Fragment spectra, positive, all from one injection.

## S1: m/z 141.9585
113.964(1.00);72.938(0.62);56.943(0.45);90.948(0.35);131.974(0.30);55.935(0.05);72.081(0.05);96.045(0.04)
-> Likely inorganic or metal-containing ion. tR 65 s.

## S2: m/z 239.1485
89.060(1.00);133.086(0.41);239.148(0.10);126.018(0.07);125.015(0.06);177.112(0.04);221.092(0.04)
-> [M+H]+ of C10H22O6; probably pentaethylene glycol, OCCOCCOCCOCCOCCO or a near isomer. tR 66 s.
Chance of each structure for C10H22O6 [M+H]+: pentaethylene glycol, OCCOCCOCCOCCOCCO 0.44; other 0.56

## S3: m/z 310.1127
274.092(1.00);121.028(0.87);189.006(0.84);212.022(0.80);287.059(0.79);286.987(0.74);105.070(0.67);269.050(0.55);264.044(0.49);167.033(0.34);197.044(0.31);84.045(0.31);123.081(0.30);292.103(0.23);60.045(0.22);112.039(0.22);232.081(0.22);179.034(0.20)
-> [M+H]+ of C11H19NO9; probably N-acetylneuraminate, CC(=O)NC1C(O)CC(O)(C(=O)O)OC1C(O)C(O)CO or a near isomer. Class: Organooxygen compounds. tR 69 s.
Chance of each structure for C11H19NO9 [M+H]+: N-acetylneuraminate, CC(=O)NC1C(O)CC(O)(C(=O)O)OC1C(O)C(O)CO 0.28; Aceneuramic acid, CC(=O)NC(C(O)CC(=O)C(=O)O)C(O)C(O)C(O)CO 0.14; CC(=O)NC(C(O)C(O)CO)C1OC(O)(C(=O)O)CC1O 0.08; CC(=O)NC1C(O)CC2(OC1C(O)C(O)CO)OC2(O)O 0.07; CC(=O)NC1C(O)CC(O)(C(=O)O)OC(C(O)CO)C1O 0.06; other 0.37

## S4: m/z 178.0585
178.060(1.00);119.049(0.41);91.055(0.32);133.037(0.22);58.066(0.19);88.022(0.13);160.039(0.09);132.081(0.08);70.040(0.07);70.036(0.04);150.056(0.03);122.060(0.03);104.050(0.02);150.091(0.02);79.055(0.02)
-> Ion formula C6H9N3NaO2+; adduct and structure open. tR 69 s.

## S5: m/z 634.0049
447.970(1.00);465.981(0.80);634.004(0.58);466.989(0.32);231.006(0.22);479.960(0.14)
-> Likely inorganic or metal-containing ion. tR 70 s.

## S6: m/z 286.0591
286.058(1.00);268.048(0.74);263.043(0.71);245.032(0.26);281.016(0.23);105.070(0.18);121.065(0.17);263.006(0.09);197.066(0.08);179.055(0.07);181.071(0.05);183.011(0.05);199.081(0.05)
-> Low-mass fragments fit 121.065 C8H9O+, 105.070 C8H9+. tR 70 s.

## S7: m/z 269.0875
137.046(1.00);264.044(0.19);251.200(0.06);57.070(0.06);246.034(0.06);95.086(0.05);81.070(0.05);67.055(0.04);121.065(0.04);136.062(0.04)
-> Assigned ions: 137.046 C5H5N4O+, 95.086 C7H11+, 57.070 C4H9+. [M+H]+ of C10H12N4O5; best candidate, uncertain: Inosine, O=c1nc[nH]c2c1ncn2C1OC(CO)C(O)C1O. tR 71 s.
Chance of each structure for C10H12N4O5 [M+H]+: Inosine, O=c1nc[nH]c2c1ncn2C1OC(CO)C(O)C1O 0.70; Allopurinol riboside, OCC1OC(n2ncc3c(O)ncnc32)C(O)C1O 0.06; other 0.24

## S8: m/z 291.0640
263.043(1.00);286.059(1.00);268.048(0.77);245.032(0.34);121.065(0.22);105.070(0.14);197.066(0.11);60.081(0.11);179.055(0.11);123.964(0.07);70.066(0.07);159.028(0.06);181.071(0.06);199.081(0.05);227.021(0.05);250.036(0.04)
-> Low-mass fragments fit 105.070 C8H9+, 70.066 C4H8N+, 60.081 C3H10N+. tR 73 s.

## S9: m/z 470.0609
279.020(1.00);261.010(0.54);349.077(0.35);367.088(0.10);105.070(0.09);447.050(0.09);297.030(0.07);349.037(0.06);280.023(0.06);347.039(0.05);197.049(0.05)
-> Formula candidates: C15H22NO12P2+ (82% of fragment height). Low-mass fragments fit 105.070 C8H9+. tR 74 s.

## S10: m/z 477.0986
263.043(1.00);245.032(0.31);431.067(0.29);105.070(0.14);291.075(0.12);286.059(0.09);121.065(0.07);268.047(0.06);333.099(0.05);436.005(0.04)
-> Formula candidates: C14H23N4NaO11P+ (81% of fragment height). The first would be C14H23N4O11P as [M+Na]+. Low-mass fragments fit 105.070 C8H9+. tR 74 s.

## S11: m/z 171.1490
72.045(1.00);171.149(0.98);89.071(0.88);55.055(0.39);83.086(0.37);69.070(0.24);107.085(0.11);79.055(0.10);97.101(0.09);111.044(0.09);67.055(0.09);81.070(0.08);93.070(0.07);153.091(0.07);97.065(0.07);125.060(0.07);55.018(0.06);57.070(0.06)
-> Ion C9H19N2O+, likely [M+H]+ of C9H18N2O; structure open. tR 74 s.
Chance of each structure for C9H18N2O [M+H]+: 3-Cyclohexyl-1,1-dimethylurea, CN(C)C(=O)NC1CCCCC1 0.46; other 0.54

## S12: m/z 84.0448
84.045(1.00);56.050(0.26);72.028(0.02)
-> Ion C4H6NO+, likely [M+H]+ of C4H5NO; structure open. tR 75 s.

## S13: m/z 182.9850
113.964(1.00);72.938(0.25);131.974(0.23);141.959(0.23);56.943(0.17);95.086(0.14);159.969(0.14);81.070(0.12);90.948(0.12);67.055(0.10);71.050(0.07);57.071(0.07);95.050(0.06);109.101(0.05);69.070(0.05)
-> Likely inorganic or metal-containing ion. tR 75 s.

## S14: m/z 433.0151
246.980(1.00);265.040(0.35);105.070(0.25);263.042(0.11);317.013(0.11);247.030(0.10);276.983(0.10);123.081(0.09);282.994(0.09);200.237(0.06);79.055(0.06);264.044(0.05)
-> Formula candidates: C9H15N4O12P2+ (85% of fragment height); C18H13N2O7S2+ (90% of fragment height). Low-mass fragments fit 123.081 C8H11O+, 105.070 C8H9+, 79.055 C6H7+. tR 76 s.

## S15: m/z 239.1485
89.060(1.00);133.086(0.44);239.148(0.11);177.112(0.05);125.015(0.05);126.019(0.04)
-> [M+H]+ of C10H22O6; probably pentaethylene glycol, OCCOCCOCCOCCOCCO or a near isomer. tR 76 s.
Chance of each structure for C10H22O6 [M+H]+: pentaethylene glycol, OCCOCCOCCOCCOCCO 0.42; other 0.58

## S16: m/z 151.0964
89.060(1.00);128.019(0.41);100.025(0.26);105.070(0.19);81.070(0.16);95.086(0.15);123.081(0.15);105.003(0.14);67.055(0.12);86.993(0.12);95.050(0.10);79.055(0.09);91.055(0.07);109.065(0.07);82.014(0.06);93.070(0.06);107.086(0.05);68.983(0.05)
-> Peaks explained: 89.060 C4H9O2+, 79.055 C6H7+, 67.055 C5H7+. Tentatively Triethylene glycol, OCCOCCOCCO or a related isomer (C6H14O4, [M+H]+). Much of the strong signal is not assigned to this ion. tR 80 s.

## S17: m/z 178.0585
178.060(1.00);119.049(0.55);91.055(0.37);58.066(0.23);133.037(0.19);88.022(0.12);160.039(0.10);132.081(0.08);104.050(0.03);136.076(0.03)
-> Main product ions: 133.037 C5H6N2NaO+, 58.066 C3H8N+. Ion formula C6H9N3NaO2+; adduct and structure open. tR 81 s.

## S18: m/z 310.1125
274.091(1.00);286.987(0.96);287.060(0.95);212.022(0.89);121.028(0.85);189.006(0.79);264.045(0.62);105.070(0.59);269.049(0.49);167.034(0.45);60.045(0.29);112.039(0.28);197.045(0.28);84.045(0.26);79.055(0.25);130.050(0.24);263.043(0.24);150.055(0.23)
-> Main product ions: 274.091 C11H16NO7+, 167.034 C8H7O4+, 121.028 C7H5O2+, 105.070 C8H9+. [M+H]+ of C11H19NO9; probably N-acetylneuraminate, CC(=O)NC1C(O)CC(O)(C(=O)O)OC1C(O)C(O)CO or a near isomer. tR 81 s.
Chance of each structure for C11H19NO9 [M+H]+: N-acetylneuraminate, CC(=O)NC1C(O)CC(O)(C(=O)O)OC1C(O)C(O)CO 0.28; Aceneuramic acid, CC(=O)NC(C(O)CC(=O)C(=O)O)C(O)C(O)C(O)CO 0.14; CC(=O)NC(C(O)C(O)CO)C1OC(O)(C(=O)O)CC1O 0.08; CC(=O)NC1C(O)CC2(OC1C(O)C(O)CO)OC2(O)O 0.07; CC(=O)NC1C(O)CC(O)(C(=O)O)OC(C(O)CO)C1O 0.06; other 0.37

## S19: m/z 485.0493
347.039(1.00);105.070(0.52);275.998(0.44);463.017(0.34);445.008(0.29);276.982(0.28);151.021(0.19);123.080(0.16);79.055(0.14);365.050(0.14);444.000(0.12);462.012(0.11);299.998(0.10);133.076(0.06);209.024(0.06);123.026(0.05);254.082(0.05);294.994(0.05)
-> Low-mass fragments fit 105.070 C8H9+, 79.055 C6H7+. tR 81 s.

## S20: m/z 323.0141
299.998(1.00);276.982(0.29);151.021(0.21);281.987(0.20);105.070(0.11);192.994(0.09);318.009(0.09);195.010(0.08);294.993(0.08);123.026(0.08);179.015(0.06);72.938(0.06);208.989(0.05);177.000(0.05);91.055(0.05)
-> Reads as iron adduct ion (FeC12H15N2O3S+). tR 82 s.

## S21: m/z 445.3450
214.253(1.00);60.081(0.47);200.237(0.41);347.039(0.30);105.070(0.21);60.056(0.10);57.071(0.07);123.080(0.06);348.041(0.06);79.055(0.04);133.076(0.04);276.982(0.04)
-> Formula candidates: C24H49N2O3S+ (75% of fragment height). Low-mass fragments fit 105.070 C8H9+, 60.081 C3H10N+, 57.071 C4H9+. tR 84 s.

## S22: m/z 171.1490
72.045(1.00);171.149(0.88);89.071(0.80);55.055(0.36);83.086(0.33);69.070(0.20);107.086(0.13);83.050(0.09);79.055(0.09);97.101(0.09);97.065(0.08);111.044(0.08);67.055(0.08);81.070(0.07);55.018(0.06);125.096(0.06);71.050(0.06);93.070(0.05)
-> Fragment formulas: 89.071 C3H9N2O+, 72.045 C3H6NO+, 55.055 C4H7+. Ion C9H19N2O+, likely [M+H]+ of C9H18N2O; structure open. tR 85 s.
Chance of each structure for C9H18N2O [M+H]+: 3-Cyclohexyl-1,1-dimethylurea, CN(C)C(=O)NC1CCCCC1 0.46; other 0.54

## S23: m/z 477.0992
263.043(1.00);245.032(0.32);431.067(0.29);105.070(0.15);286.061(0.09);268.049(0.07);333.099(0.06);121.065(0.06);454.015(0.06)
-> Formula candidates: C14H23N4NaO11P+ (83% of fragment height). Low-mass fragments fit 121.065 C8H9O+, 105.070 C8H9+. tR 85 s.

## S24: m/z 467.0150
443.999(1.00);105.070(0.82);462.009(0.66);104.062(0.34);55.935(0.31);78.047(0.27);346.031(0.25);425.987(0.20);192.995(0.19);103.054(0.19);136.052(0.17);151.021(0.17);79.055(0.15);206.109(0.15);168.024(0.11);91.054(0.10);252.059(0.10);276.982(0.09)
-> Reads as iron adduct ion (FeC17H17NO11+). tR 86 s.

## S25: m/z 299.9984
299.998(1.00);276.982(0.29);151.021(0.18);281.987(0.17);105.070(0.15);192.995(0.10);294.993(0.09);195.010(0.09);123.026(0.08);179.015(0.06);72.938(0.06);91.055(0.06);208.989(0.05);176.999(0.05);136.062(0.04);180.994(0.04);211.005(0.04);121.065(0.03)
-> Reads as iron adduct ion (FeC10H14NO4S+). tR 86 s.

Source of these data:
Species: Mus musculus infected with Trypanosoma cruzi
Instrument: q-exactive plus
Sample metadata: treatment: Trypanosoma cruzi infection; health: chronic Chagas disease; material: left ventricle, inner wall
Study: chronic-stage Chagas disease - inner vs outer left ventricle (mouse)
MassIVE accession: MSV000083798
